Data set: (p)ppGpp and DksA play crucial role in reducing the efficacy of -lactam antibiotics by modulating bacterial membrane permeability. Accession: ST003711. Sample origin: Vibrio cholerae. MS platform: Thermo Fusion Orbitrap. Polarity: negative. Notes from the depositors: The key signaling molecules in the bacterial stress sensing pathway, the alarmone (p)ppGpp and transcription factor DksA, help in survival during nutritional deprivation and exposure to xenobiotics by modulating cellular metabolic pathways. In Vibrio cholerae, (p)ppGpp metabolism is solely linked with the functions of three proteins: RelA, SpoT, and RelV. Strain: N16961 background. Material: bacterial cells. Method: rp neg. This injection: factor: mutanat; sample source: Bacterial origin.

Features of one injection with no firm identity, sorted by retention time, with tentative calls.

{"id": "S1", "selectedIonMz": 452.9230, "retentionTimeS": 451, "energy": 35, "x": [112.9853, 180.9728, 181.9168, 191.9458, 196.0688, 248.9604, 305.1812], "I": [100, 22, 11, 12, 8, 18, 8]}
Reads as inorganic or metal-containing ion. Confidence 0.80.

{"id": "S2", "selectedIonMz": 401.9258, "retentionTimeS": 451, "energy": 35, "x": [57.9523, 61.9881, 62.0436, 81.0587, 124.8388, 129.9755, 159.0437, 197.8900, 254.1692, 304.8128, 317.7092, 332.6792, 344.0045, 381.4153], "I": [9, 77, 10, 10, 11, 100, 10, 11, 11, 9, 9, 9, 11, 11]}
Likely salt cluster ion: C5H5NO13Na5-. Confidence 0.97.

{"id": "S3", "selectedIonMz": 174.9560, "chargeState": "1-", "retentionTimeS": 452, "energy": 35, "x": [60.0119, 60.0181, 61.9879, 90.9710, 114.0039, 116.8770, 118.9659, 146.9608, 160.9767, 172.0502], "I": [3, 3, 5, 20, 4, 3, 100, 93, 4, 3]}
Likely calcium adduct ion: CaC3H3O6-. Confidence 0.89.
